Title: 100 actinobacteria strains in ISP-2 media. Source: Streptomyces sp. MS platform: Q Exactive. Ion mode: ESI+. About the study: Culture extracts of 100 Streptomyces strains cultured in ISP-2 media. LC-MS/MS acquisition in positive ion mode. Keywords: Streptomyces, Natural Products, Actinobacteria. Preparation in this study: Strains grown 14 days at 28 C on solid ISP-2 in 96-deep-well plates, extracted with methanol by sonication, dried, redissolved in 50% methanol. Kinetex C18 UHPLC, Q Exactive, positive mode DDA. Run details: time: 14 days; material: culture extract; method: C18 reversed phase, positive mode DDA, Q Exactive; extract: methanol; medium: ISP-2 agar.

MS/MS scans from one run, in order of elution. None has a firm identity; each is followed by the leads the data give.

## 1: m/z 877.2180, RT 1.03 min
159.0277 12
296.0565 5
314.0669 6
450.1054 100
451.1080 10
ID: Likely formula C16H21N5O7S ([2M+Na]+, ion C32H42N10NaO14S2+). Another ion of the same compound would help confirm this. Confidence 0.76.

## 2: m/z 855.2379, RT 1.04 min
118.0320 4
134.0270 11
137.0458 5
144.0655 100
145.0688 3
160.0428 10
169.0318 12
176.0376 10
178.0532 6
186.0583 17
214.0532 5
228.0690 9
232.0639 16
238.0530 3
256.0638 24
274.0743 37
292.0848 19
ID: Likely formula C16H21N5O7S ([2M+H]+, ion C32H43N10O14S2+). Another ion of the same compound would help confirm this. Confidence 0.72.
Fragment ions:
  118.0320 = C4H8NOS+
  134.0270 = C4H8NO2S+
  144.0655 = C6H10NO3+
  160.0428 = C6H10NO2S+
  176.0376 = C6H10NO3S+
  178.0532 = C6H12NO3S+

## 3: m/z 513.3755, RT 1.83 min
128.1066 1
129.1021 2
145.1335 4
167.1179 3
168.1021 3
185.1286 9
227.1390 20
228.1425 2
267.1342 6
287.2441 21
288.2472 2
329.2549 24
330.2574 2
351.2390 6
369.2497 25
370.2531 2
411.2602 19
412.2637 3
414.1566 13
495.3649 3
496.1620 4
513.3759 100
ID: Tentatively CC(=O)NCCCCCNC(=O)CCC(=O)NCCCCCNC(=O)CCC(=O)NCCCCCN (C25H48N6O5, [M+H]+). Likely class: Carboxylic acids and derivatives. Confidence 0.57.
Fragment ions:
  128.1066 = C7H14NO+
  129.1021 = C6H13N2O+
  145.1335 = C7H17N2O+
  167.1179 = C9H15N2O+
  168.1021 = C9H14NO2+
  185.1286 = C9H17N2O2+
  227.1390 = C11H19N2O3+
  287.2441 = C14H31N4O2+
  329.2549 = C16H33N4O3+
  351.2390 = C18H31N4O3+
  369.2497 = C18H33N4O4+
  411.2602 = C20H35N4O5+
  495.3649 = C25H47N6O4+ (H2O lost)
  513.3759 = C25H49N6O5+ precursor
Possible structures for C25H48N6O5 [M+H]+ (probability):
  CC(=O)NCCCCCNC(=O)CCC(=O)NCCCCCNC(=O)CCC(=O)NCCCCCN 0.57
  not listed 0.43

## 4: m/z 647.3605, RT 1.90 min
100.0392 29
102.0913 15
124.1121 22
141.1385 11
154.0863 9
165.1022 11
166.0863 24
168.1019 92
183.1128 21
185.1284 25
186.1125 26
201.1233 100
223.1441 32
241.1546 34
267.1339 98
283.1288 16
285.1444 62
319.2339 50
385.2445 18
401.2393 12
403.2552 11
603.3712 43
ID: Ion formula probably C28H51N6O11+. Confidence 0.50.
Fragment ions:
  100.0392 = C4H6NO2+
  102.0913 = C5H12NO+
  124.1121 = C8H14N+
  141.1385 = C8H17N2+
  154.0863 = C8H12NO2+
  165.1022 = C9H13N2O+
  166.0863 = C9H12NO2+
  168.1019 = C9H14NO2+
  183.1128 = C9H15N2O2+
  185.1284 = C9H17N2O2+
  186.1125 = C9H16NO3+
  201.1233 = C9H17N2O3+
  223.1441 = C12H19N2O2+
  241.1546 = C12H21N2O3+
  267.1339 = C13H19N2O4+
  283.1288 = C13H19N2O5+
  285.1444 = C13H21N2O5+
  319.2339 = C14H31N4O4+
  403.2552 = C18H35N4O6+
  603.3712 = C27H51N6O9+ (CO2 lost)

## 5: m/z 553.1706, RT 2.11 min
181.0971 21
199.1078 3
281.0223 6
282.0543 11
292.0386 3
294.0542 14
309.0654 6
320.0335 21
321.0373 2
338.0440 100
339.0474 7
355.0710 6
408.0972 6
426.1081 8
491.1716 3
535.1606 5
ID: Formula candidates: C30H25N4O7+, score 0.09.

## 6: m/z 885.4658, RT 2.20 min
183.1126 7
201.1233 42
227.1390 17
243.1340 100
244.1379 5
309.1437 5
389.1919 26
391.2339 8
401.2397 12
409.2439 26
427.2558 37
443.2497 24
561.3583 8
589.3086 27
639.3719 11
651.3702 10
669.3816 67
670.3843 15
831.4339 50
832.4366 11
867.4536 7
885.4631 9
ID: Likely formula C37H68N6O18 ([M+H]+, ion C37H69N6O18+). Confidence 0.76.
Fragment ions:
  183.1126 = C9H15N2O2+
  201.1233 = C9H17N2O3+
  227.1390 = C11H19N2O3+
  243.1340 = C11H19N2O4+
  309.1437 = C15H21N2O5+
  427.2558 = C20H35N4O6+
  561.3583 = C24H53N2O12+
  651.3702 = C30H55N2O13+
  669.3816 = C30H57N2O14+
  831.4339 = C37H63N6O15+ (3 H2O lost)
  867.4536 = C37H67N6O17+ (H2O lost)
  885.4631 = C37H69N6O18+ precursor
Possible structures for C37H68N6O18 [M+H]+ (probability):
  CC(=O)N(O)CCCCCNC(=O)CCC(=O)N(O)CCCCCNC(=O)CCC(=O)N(O)CCCCCNCC1(O)OC(CO)C(OC2OC(CO)C(O)C(O)C2O)C1O (in silico) 0.10
  CC(=O)N(O)CCCCCNC(=O)CCC(=O)N(O)CCCCCNC(=O)CCC(=O)N(O)CCCCCNCC1(O)OC(CO)C(O)C1OC1OC(CO)C(O)C(O)C1O (in silico) 0.03
  not listed 0.87

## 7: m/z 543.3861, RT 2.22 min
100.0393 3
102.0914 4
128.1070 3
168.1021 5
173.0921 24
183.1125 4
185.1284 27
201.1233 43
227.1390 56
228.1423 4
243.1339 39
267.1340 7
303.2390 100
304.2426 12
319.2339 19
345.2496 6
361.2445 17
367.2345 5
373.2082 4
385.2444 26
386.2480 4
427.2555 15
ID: Formula candidates: C26H51N6O6+, score 0.72. If right, neutral C26H50N6O6, [M+H]+. Under C26H51N6O6+: peaks explained: 427.2555 C20H35N4O6+, 385.2444 C18H33N4O5+, 367.2345 C18H31N4O4+, 361.2445 C16H33N4O5+, 345.2496 C16H33N4O4+, 319.2339 C14H31N4O4+, 303.2390 C14H31N4O3+, 267.1340 C13H19N2O4+, 243.1339 C11H19N2O4+, 227.1390 C11H19N2O3+, 201.1233 C9H17N2O3+, 185.1284 C9H17N2O2+, 173.0921 C7H13N2O3+, 168.1021 C9H14NO2+, 102.0914 C5H12NO+.

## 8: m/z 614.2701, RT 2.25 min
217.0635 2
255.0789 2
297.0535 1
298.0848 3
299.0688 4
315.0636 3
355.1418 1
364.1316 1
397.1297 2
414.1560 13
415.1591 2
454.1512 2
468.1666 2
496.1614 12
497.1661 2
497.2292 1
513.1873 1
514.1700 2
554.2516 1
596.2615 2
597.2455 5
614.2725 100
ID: Neutral losses: H2O to 596.2615. Formula candidates: C31H40N3O10+, score 0.67. Under C31H40N3O10+: peaks explained: 597.2455 C31H37N2O10+, 596.2615 C31H38N3O9+, 514.1700 C26H28NO10+, 513.1873 C26H29N2O9+, 497.2292 C27H33N2O7+, 496.1614 C26H26NO9+, 468.1666 C25H26NO8+, 454.1512 C24H24NO8+, 414.1560 C22H24NO7+, 397.1297 C22H21O7+.

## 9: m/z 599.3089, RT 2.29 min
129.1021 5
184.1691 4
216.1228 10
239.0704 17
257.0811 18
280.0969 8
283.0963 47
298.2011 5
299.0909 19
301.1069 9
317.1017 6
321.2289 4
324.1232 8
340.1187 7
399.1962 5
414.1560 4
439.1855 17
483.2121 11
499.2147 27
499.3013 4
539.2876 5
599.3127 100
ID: Neutral losses: C2H4O2 to 539.2876. Low-mass fragments fit 129.1021 C6H13N2O+.

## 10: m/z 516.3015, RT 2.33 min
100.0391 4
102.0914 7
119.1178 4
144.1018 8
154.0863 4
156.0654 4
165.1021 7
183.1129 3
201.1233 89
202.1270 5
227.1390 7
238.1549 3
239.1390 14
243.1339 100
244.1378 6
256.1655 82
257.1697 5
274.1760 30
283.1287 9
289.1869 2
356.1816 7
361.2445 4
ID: Likely formula C23H41N5O8 ([M+H]+, ion C23H42N5O8+). Likely class: Fatty Acyls. Confidence 0.82.
Fragment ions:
  100.0391 = C4H6NO2+
  102.0914 = C5H12NO+
  144.1018 = C7H14NO2+
  156.0654 = C7H10NO3+
  165.1021 = C9H13N2O+
  201.1233 = C9H17N2O3+
  227.1390 = C11H19N2O3+
  239.1390 = C12H19N2O3+
  243.1339 = C11H19N2O4+
  256.1655 = C12H22N3O3+
  274.1760 = C12H24N3O4+
  283.1287 = C13H19N2O5+
  356.1816 = C16H26N3O6+
Possible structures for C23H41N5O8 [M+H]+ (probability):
  CC(=O)N(O)CCCCCNC(=O)CCC(=O)N(O)CCCCCNC(=O)CCC(=O)NCCC=O (in silico) 0.18
  not listed 0.82

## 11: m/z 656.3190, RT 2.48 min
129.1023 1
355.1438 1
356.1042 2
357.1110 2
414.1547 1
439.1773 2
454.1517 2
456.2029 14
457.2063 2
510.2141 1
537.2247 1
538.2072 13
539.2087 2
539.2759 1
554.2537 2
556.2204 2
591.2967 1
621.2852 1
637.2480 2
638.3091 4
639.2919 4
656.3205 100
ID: Neutral losses: NH3 to 639.2919, H2O to 638.3091. Low-mass fragments fit 129.1023 C6H13N2O+. Formula candidates: C35H42N7O6+, score 0.33; C35H50N3O5S2+, score 0.23.

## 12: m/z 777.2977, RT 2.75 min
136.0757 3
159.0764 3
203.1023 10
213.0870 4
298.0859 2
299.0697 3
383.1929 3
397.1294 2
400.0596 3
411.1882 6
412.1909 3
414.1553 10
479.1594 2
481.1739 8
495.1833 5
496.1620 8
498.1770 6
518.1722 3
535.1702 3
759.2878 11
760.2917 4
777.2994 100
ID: Neutral losses: H2O to 759.2878. Low-mass fragments fit 159.0764 C6H11N2O3+, 136.0757 C8H10NO+. Often a marker: 136.0757 (tyrosine immonium); isomers are possible.

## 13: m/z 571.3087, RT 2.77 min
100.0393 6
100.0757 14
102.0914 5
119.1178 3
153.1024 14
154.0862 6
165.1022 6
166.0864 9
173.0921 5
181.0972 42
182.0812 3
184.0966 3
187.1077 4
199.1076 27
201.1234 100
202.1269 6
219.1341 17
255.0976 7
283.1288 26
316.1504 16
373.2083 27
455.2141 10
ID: Formula candidates: C25H43N6O9+, score 0.85. If right, neutral C25H42N6O9, [M+H]+. Under C25H43N6O9+: assigned ions: 455.2141 C20H31N4O8+, 373.2083 C16H29N4O6+, 316.1504 C13H22N3O6+, 283.1288 C13H19N2O5+, 255.0976 C11H15N2O5+, 219.1341 C9H19N2O4+, 201.1234 C9H17N2O3+, 199.1076 C9H15N2O3+, 187.1077 C8H15N2O3+, 181.0972 C9H13N2O2+, 173.0921 C7H13N2O3+, 166.0864 C9H12NO2+, 165.1022 C9H13N2O+, 154.0862 C8H12NO2+, 153.1024 C8H13N2O+, 102.0914 C5H12NO+, 100.0757 C5H10NO+, 100.0393 C4H6NO2+.

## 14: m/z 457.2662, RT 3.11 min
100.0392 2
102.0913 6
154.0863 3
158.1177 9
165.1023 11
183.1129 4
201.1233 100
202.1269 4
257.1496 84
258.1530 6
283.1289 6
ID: Likely formula C21H36N4O7 ([M+H]+, ion C21H37N4O7+). Confidence 0.84.
Fragment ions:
  102.0913 = C5H12NO+
  158.1177 = C8H16NO2+
  165.1023 = C9H13N2O+
  201.1233 = C9H17N2O3+
  257.1496 = C12H21N2O4+
  283.1289 = C13H19N2O5+
Possible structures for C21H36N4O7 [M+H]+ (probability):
  CCC(=O)N(O)CCCCCNC(=O)CCC(=O)N(O)CCCCCN1C(=O)CCC1=O (in silico) 0.15
  not listed 0.85

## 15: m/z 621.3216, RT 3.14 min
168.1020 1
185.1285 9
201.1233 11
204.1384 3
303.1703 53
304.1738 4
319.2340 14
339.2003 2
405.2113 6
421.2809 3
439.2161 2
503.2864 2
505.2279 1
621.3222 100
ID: Likely formula C27H46N6O9 ([M+Na]+, ion C27H46N6NaO9+). Likely class: Macrolactams. Another ion of the same compound would help confirm this. Confidence 0.82.
Fragment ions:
  185.1285 = C9H17N2O2+
  201.1233 = C9H17N2O3+
  204.1384 = C13H18NO+
  303.1703 = C17H23N2O3+
  319.2340 = C14H31N4O4+
  621.3222 = C27H46N6NaO9+ precursor
